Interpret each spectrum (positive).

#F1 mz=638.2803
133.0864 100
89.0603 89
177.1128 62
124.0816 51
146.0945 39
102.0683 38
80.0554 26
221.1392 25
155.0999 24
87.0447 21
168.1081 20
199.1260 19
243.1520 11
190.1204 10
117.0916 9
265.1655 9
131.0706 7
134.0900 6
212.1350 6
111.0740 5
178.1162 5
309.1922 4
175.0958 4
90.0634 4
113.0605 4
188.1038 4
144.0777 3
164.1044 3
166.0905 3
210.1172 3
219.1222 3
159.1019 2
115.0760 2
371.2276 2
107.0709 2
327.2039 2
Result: Low-mass fragments fit 89.0603 C4H9O2+, 87.0447 C4H7O2+. Formula: undetermined. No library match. It comes off at 4.6 min.

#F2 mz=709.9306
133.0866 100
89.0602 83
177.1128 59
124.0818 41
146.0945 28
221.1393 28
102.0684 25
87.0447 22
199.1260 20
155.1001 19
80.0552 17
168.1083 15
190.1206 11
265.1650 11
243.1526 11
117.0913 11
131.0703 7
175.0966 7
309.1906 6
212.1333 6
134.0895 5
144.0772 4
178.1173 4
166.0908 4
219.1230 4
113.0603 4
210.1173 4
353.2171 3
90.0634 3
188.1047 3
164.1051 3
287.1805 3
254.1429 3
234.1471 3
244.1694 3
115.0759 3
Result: Low-mass fragments fit 89.0602 C4H9O2+, 87.0447 C4H7O2+. Formula: undetermined. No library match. It comes off at 4.6 min.

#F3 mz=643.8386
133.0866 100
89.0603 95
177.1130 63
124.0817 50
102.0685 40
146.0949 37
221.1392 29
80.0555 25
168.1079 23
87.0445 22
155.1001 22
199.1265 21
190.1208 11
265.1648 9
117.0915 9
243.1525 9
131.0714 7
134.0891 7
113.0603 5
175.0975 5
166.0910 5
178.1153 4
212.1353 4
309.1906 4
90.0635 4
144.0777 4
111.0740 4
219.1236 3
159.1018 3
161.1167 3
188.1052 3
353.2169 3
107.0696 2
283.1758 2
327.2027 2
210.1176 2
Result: Low-mass fragments fit 131.0714 C6H11O3+, 89.0603 C4H9O2+, 87.0445 C4H7O2+. Formula: undetermined. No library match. It comes off at 4.6 min.

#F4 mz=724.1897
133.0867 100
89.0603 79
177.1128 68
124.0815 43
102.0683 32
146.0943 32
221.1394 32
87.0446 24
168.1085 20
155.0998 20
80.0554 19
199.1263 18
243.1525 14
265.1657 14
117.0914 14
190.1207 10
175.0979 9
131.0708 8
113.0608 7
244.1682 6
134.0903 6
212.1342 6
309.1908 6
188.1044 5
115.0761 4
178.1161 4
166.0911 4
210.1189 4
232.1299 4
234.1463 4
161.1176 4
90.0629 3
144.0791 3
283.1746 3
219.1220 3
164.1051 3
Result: Low-mass fragments fit 113.0608 C6H9O2+, 89.0603 C4H9O2+, 87.0446 C4H7O2+. Formula: undetermined. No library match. It comes off at 4.6 min.

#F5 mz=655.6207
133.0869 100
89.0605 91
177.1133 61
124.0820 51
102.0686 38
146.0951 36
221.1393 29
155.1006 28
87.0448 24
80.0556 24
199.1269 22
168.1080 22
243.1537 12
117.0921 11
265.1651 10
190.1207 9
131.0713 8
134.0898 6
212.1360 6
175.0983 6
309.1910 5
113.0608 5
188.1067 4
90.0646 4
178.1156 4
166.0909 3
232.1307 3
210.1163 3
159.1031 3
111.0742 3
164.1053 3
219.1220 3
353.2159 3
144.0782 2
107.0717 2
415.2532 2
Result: Low-mass fragments fit 131.0713 C6H11O3+, 117.0921 C6H13O2+, 89.0605 C4H9O2+, 87.0448 C4H7O2+. Formula: undetermined. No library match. It comes off at 4.6 min.

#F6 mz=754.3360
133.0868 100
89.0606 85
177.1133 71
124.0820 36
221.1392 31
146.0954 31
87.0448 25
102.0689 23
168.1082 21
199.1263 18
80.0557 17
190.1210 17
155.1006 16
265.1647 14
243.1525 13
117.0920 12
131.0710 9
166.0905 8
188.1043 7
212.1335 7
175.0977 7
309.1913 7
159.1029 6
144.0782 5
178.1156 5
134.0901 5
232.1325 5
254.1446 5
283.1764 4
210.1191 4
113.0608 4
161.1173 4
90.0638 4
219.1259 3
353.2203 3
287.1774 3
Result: Low-mass fragments fit 159.1029 C8H15O3+, 117.0920 C6H13O2+, 89.0606 C4H9O2+, 87.0448 C4H7O2+. Formula: undetermined. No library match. It comes off at 4.7 min.

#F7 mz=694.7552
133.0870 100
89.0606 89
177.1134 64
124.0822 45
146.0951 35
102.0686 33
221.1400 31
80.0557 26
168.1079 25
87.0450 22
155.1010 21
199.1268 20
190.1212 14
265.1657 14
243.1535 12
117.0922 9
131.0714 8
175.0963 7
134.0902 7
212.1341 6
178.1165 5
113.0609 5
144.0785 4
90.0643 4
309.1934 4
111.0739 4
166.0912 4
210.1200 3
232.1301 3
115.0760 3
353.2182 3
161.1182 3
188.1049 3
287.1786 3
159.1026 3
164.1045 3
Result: Low-mass fragments fit 131.0714 C6H11O3+, 117.0922 C6H13O2+, 89.0606 C4H9O2+, 87.0450 C4H7O2+. Formula: undetermined. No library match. It comes off at 4.7 min.

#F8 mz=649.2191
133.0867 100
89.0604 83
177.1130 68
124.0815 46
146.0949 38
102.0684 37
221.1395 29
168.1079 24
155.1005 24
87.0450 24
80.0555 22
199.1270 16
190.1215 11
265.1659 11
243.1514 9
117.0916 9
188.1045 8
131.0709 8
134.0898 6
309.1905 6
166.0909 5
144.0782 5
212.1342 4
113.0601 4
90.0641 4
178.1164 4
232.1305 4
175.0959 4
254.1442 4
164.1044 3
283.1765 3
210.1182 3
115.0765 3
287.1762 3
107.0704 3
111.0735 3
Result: Low-mass fragments fit 89.0604 C4H9O2+, 87.0450 C4H7O2+. Formula: undetermined. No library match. It comes off at 4.7 min.

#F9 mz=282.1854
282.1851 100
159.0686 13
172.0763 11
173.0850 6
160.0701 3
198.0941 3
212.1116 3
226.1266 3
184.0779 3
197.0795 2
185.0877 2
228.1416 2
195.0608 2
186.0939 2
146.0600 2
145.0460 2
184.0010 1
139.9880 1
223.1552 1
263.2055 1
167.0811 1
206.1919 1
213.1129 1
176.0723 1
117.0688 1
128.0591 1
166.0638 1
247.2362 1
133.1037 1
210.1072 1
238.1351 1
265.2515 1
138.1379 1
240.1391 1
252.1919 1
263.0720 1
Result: Best ion formula, uncertain: C19H24NO+. Estimated probability 0.89. It comes off at 4.9 min.
Fragment ions: m/z 146.0600 C9H8NO+ (loss of C10H16); m/z 159.0686 C10H9NO+•; m/z 172.0763 C11H10NO+ (loss of C8H14); m/z 173.0850 C11H11NO+•; m/z 240.1391 C16H18NO+ (loss of C3H6); m/z 282.1851 C19H24NO+ (precursor)
Candidates for C19H23NO [M+H]+, with the chance of each: 0.14 CCC=CCCC1CCc2cc(=O)c3ccccc3n2C1; 0.11 2-[(2E)-3,7-dimethylocta-2,6-dienyl]-1H-quinolin-4-one, CC(C)=CCCC(C)=CCc1cc(=O)c2ccccc2[nH]1; 0.75 something else

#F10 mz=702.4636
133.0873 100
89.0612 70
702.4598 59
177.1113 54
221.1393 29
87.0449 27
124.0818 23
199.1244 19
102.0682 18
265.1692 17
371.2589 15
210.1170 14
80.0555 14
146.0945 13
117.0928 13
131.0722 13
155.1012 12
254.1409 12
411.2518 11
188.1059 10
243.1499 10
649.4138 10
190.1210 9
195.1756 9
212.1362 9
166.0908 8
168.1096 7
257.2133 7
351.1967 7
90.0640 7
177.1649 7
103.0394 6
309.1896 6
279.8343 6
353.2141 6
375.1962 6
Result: Low-mass fragments fit 103.0394 C4H7O3+, 89.0612 C4H9O2+, 87.0449 C4H7O2+. Formula: undetermined. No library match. It comes off at 5.1 min.

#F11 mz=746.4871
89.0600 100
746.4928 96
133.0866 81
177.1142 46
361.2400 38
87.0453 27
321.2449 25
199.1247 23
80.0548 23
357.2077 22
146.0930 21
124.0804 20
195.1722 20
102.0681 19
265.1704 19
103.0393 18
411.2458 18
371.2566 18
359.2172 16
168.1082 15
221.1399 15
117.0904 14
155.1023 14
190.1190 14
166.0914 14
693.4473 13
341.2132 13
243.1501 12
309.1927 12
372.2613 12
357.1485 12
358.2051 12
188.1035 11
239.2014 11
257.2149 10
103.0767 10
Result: Low-mass fragments fit 103.0767 C5H11O2+, 103.0393 C4H7O3+, 89.0600 C4H9O2+, 87.0453 C4H7O2+. Formula: undetermined. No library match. It comes off at 5.1 min.

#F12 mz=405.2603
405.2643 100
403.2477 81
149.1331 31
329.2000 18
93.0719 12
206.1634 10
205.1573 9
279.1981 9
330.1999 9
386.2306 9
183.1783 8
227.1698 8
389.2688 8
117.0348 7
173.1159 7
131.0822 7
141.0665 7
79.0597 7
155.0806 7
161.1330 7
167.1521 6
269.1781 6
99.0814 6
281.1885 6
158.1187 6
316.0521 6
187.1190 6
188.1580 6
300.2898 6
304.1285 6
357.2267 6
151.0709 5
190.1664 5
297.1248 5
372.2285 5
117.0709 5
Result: Low-mass fragments fit 161.1330 C12H17+, 158.1187 C8H16NO2+, 149.1331 C11H17+, 141.0665 C6H9N2O2+, 117.0709 C9H9+, 99.0814 C6H11O+. Formula: undetermined. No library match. It comes off at 5.2 min.

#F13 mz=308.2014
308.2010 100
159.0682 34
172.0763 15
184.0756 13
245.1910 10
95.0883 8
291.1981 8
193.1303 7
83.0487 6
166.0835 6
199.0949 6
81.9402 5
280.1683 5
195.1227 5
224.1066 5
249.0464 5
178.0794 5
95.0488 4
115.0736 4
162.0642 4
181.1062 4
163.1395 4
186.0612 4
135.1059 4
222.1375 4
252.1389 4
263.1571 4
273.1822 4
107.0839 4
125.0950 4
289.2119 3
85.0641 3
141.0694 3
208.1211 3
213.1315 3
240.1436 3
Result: Losses from the precursor: C4H8 to 252.1389. Ranked ion formulas (unconfirmed): C21H26NO+ 0.93. If right, neutral C21H25NO, [M+H]+. Assuming C21H26NO+: main product ions: 252.1389 C17H18NO+, 224.1066 C15H14NO+, 184.0756 C12H10NO+, 172.0763 C11H10NO+, 95.0488 C6H7O+, 83.0487 C5H7O+. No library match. It comes off at 5.2 min.

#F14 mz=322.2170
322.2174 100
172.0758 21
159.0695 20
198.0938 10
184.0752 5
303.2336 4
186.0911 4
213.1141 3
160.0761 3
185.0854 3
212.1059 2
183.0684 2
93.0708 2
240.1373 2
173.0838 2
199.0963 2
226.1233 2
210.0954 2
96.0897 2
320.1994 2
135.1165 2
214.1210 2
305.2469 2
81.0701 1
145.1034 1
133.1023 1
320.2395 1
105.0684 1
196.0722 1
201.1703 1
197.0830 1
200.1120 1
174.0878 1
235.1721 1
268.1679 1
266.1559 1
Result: Best ion formula, uncertain: C22H28NO+. Estimated probability 0.58. It comes off at 5.6 min.
Fragment ions: m/z 81.0701 C6H9+; m/z 93.0708 C7H9+; m/z 135.1165 C10H15+ (loss of C12H13NO); m/z 159.0695 C10H9NO+•; m/z 160.0761 C10H10NO+ (loss of C12H18); m/z 172.0758 C11H10NO+ (loss of C11H18); m/z 173.0838 C11H11NO+•; m/z 183.0684 C12H9NO+•; m/z 185.0854 C12H11NO+•; m/z 186.0911 C12H12NO+ (loss of C10H16); m/z 226.1233 C15H16NO+ (loss of C7H12); m/z 266.1559 C18H20NO+ (loss of C4H8); m/z 322.2174 C22H28NO+ (precursor)
Candidates for C22H27NO [M+H]+, with the chance of each: 0.21 CCC=CCC=CCC=CCCCc1cc(=O)c2ccccc2[nH]1 (in silico); 0.79 something else

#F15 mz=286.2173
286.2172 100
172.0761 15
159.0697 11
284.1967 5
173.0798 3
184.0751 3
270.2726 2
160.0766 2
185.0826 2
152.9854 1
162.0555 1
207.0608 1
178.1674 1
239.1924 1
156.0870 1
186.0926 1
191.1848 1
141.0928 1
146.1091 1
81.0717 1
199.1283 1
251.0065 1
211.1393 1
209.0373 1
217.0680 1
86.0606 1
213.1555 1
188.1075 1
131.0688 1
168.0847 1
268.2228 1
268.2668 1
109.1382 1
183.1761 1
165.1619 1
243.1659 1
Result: Ion formula C19H28NO+; adduct and structure open. This scan alone may not settle the call. It comes off at 5.6 min.

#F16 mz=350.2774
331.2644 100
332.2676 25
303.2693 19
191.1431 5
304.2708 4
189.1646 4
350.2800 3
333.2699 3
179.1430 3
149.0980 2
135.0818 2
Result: Best ion formula, uncertain: C22H37O3+. What was isolated is the M+1 isotope of that ion. Estimated probability 0.69. It comes off at 5.7 min.

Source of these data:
Organism or sample type: Homo sapiens
Acquired on: maXis
Study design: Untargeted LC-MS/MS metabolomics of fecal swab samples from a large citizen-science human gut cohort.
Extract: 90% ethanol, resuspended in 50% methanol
Clinical group: unhealthy (not otherwise specified)
Material: feces
Title: AmericanGut3K dataset
